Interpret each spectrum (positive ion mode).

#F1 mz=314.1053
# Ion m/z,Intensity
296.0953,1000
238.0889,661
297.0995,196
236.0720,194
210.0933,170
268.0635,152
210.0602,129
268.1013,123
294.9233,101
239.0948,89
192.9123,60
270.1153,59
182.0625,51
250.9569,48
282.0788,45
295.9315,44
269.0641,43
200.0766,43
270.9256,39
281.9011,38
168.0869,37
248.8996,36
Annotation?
Ion C17H16NO5+, likely [M+H]+ of C17H15NO5; structure open. Observed at 169 s.
Annotated peaks: 296.0953: C17H14NO4+ loss of H2O | 282.0788: C16H12NO4+ loss of CH4O | 270.1153: C16H16NO3+ loss of CO2 | 268.0635: C15H10NO4+ loss of C2H6O | 238.0889: C15H12NO2+ loss of C2H4O3 | 236.0720: C15H10NO2+ loss of C2H6O3 | 210.0933: C14H12NO+ | 182.0625: C12H8NO+

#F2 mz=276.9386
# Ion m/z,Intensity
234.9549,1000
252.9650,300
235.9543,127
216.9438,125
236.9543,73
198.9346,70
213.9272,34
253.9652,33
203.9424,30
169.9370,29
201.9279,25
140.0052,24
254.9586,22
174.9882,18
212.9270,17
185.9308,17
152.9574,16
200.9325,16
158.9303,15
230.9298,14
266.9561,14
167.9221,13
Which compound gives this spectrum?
Likely inorganic or metal-containing ion. Observed at 182 s.

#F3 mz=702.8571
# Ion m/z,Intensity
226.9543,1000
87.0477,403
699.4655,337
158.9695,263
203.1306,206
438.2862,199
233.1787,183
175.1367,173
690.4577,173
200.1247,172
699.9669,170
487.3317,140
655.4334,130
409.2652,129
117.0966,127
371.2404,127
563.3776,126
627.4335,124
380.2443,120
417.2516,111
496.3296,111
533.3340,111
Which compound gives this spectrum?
Reads as salt cluster ion (C7H14O21P2Na9+). This scan alone may not settle the call. Observed at 682 s.

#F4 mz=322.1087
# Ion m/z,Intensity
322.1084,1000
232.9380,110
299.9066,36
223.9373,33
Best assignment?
Tentative composition C19H16NO4+. Observed at 318 s.

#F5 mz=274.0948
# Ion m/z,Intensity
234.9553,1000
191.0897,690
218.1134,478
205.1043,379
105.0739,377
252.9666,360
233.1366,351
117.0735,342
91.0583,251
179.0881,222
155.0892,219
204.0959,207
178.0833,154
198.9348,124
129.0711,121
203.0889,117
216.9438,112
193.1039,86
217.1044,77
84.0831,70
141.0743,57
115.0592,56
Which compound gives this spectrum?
Likely inorganic or metal-containing ion. This scan alone may not settle the call. Observed at 309 s.

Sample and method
Instrument: impact
This injection: run type: pooled QC; method: LC-MS C18 positive ESI, maXis Impact
Keywords: Chagas, fecal, Trypanosoma cruzi
